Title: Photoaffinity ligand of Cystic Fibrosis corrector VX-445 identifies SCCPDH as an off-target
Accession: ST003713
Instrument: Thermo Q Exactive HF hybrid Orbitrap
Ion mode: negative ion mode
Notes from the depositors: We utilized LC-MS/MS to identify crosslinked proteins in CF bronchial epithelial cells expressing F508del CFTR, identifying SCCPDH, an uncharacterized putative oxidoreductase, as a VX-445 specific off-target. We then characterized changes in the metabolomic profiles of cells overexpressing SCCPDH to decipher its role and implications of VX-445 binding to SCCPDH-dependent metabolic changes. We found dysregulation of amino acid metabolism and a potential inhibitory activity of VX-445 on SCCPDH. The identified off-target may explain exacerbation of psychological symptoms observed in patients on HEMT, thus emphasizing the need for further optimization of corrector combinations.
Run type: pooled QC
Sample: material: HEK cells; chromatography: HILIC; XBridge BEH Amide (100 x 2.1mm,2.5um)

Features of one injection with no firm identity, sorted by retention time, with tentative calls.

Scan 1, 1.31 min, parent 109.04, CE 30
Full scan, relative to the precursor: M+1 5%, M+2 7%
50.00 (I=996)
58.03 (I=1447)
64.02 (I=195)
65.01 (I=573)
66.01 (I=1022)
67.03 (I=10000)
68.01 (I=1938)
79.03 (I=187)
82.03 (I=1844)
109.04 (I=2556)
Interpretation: Ion formula probably C5H5N2O-. The call may need more than this one scan.

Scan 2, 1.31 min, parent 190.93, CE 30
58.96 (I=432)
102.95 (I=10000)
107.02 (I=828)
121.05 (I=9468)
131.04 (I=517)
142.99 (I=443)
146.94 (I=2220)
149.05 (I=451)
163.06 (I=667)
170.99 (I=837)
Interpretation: Reads as inorganic or metal-containing ion. A better scan would help confirm this.

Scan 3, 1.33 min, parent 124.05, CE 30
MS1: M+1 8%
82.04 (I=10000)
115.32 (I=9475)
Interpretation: Ion formula probably C5H6N3O-. This ion alone may not settle the call.

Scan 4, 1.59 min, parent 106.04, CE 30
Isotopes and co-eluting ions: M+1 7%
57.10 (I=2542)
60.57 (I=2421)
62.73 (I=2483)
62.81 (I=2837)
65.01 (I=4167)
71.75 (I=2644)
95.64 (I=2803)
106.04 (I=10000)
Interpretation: The ion is C5H4N3-. A better scan would help confirm this.

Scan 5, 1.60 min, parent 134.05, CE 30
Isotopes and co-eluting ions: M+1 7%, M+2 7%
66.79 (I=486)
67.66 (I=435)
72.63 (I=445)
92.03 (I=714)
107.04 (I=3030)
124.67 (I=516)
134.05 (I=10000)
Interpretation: Tentatively Adenine, Nc1nc[nH]c2ncnc1-2 (C5H5N5, [M-H]-). A better scan would help confirm this.
Candidates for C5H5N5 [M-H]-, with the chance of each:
- Adenine, Nc1nc[nH]c2ncnc1-2 (67%)
- 1H-Pyrazolo[3,4-d]pyrimidin-4-amine, Nc1ncnc2[nH]ncc12 (4%)
- not listed (29%)

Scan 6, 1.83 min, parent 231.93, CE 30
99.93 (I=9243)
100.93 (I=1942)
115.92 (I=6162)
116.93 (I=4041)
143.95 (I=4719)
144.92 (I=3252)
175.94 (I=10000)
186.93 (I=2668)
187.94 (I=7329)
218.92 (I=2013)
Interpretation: Reads as inorganic or metal-containing ion. A better scan would help confirm this.

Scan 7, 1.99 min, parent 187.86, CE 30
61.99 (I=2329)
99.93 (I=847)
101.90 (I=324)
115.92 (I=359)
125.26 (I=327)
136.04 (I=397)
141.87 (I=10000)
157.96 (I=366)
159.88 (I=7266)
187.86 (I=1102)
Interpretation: Reads as inorganic or metal-containing ion. A better scan would help confirm this.

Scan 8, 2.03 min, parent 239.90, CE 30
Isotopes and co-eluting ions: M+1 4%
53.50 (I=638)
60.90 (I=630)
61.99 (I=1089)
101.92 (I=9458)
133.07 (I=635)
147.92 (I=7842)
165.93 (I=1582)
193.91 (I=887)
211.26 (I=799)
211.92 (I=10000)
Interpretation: Reads as inorganic or metal-containing ion. A better scan would help confirm this.

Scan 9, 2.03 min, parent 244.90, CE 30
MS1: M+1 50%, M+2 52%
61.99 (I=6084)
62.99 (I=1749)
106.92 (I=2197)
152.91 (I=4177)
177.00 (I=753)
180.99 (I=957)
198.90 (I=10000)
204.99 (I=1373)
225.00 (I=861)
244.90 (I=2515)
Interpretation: Reads as inorganic or metal-containing ion. A better scan would help confirm this.

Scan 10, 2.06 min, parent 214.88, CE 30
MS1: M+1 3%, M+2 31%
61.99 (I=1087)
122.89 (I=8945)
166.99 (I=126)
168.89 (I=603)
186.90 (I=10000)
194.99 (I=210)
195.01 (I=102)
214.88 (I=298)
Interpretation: Reads as inorganic or metal-containing ion. A better scan would help confirm this.

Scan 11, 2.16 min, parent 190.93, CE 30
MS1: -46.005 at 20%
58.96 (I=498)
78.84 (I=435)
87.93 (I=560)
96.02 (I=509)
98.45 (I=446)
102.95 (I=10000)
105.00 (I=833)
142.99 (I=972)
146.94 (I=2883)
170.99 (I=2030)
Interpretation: Reads as inorganic or metal-containing ion. A better scan would help confirm this.

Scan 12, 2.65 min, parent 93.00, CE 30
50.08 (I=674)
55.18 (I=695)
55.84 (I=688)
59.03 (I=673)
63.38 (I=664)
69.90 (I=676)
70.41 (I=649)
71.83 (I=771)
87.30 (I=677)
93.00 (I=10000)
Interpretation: Ion formula probably C3H2NaO2-. This ion alone may not settle the call.

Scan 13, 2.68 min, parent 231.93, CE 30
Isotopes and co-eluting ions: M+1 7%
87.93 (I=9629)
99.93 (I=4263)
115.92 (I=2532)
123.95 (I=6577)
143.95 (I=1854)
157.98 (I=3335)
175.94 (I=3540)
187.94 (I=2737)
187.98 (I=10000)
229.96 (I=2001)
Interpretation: Reads as inorganic or metal-containing ion. A better scan would help confirm this.

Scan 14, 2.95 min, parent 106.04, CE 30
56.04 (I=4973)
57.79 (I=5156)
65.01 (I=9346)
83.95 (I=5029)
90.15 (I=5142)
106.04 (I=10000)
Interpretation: The ion is C5H4N3-. A better scan would help confirm this.

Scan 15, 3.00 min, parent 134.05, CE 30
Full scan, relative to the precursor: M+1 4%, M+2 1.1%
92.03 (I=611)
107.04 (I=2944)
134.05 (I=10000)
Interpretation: Tentatively Adenine, Nc1nc[nH]c2ncnc1-2 (C5H5N5, [M-H]-). A better scan would help confirm this.
Candidates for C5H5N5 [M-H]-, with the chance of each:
- Adenine, Nc1nc[nH]c2ncnc1-2 (67%)
- 1H-Pyrazolo[3,4-d]pyrimidin-4-amine, Nc1ncnc2[nH]ncc12 (6%)
- not listed (27%)

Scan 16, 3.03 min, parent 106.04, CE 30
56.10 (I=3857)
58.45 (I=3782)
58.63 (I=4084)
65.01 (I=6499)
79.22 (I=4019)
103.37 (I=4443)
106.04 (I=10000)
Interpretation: The ion is C5H4N3-. A better scan would help confirm this.

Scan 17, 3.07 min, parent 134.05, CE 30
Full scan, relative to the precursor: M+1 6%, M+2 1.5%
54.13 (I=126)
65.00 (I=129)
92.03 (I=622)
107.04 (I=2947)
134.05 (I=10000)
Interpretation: Tentatively Adenine, Nc1nc[nH]c2ncnc1-2 (C5H5N5, [M-H]-). A better scan would help confirm this.
Candidates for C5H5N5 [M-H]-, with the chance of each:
- Adenine, Nc1nc[nH]c2ncnc1-2 (67%)
- 1H-Pyrazolo[3,4-d]pyrimidin-4-amine, Nc1ncnc2[nH]ncc12 (6%)
- not listed (27%)

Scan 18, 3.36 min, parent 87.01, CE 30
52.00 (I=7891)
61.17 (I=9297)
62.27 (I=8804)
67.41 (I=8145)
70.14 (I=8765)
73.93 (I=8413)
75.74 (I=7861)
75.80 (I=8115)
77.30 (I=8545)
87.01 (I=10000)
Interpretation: Ion formula probably C3H3O3-. The call may need more than this one scan.

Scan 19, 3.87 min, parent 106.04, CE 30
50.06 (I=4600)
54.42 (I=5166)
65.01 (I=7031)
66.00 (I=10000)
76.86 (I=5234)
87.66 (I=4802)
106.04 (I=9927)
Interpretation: The ion is C5H4N3-. A better scan would help confirm this.

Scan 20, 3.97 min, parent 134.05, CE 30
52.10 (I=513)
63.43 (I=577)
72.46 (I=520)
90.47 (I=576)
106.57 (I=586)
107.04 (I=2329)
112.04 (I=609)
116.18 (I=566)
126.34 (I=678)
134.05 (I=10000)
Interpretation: The ion is C5H4N5-. A better scan would help confirm this.

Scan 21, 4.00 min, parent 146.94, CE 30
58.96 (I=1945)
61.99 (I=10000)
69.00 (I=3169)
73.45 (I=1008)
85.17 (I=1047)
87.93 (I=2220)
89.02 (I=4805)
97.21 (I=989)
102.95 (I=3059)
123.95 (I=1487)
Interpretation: Reads as inorganic or metal-containing ion. A better scan would help confirm this. The spectrum may be mixed.

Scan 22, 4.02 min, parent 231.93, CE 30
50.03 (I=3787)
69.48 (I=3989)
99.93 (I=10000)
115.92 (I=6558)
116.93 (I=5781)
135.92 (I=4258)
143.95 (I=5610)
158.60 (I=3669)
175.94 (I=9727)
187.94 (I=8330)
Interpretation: Reads as inorganic or metal-containing ion. A better scan would help confirm this.

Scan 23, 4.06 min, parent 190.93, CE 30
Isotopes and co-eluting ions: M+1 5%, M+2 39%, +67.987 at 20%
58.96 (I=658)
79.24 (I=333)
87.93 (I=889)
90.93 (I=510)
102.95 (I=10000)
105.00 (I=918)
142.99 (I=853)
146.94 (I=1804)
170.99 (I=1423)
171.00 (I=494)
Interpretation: Reads as inorganic or metal-containing ion. A better scan would help confirm this.

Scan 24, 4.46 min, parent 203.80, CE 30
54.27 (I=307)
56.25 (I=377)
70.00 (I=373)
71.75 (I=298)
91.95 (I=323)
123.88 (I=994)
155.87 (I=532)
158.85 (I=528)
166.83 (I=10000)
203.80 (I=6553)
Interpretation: Reads as inorganic or metal-containing ion. A better scan would help confirm this.

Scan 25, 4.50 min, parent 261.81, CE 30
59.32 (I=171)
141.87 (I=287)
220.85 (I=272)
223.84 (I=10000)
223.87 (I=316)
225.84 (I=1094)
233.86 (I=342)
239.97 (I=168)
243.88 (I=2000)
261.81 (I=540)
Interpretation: Reads as inorganic or metal-containing ion. A better scan would help confirm this.

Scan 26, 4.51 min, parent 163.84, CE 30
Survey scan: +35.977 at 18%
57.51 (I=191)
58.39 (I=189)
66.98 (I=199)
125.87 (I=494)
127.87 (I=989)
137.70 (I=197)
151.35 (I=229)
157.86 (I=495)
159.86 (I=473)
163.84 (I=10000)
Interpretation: Reads as inorganic or metal-containing ion. A better scan would help confirm this.

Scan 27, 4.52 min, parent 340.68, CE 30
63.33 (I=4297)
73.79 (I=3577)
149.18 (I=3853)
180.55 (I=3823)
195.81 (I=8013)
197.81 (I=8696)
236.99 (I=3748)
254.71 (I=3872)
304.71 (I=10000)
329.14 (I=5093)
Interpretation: Reads as inorganic or metal-containing ion. A better scan would help confirm this.

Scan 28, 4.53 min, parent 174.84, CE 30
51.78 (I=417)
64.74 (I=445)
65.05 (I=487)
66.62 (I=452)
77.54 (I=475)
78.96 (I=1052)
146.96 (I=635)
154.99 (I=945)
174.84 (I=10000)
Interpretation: Reads as inorganic or metal-containing ion. A better scan would help confirm this.

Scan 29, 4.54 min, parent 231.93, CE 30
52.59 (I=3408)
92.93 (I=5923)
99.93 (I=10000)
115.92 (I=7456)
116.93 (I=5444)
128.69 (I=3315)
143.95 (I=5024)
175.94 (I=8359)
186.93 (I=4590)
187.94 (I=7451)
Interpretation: Reads as inorganic or metal-containing ion. A better scan would help confirm this.

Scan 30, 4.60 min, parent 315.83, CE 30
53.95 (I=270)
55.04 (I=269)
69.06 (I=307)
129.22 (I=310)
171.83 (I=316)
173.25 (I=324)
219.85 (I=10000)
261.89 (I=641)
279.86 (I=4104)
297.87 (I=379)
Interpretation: Reads as inorganic or metal-containing ion. A better scan would help confirm this.

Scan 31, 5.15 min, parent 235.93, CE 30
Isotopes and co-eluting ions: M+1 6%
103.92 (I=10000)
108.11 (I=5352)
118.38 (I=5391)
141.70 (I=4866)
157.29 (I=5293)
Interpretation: Reads as inorganic or metal-containing ion. A better scan would help confirm this.

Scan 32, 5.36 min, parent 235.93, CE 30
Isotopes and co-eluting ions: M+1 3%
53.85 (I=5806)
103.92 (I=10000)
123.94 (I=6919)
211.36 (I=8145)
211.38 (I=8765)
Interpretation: Reads as inorganic or metal-containing ion. A better scan would help confirm this.

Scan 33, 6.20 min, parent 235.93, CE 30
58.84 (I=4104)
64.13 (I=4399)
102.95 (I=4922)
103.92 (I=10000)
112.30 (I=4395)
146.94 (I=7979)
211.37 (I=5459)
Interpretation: Reads as inorganic or metal-containing ion. A better scan would help confirm this.

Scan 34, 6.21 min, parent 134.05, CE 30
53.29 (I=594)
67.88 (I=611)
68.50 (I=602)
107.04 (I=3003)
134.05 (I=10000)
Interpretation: C5H4N5-; most likely C5H5N5 as [M-H]-. No structure assigned. A better scan would help confirm this.
Candidates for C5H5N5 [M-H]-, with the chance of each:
- Adenine, Nc1nc[nH]c2ncnc1-2 (44%)
- 1H-Pyrazolo[3,4-d]pyrimidin-4-amine, Nc1ncnc2[nH]ncc12 (11%)
- not listed (45%)
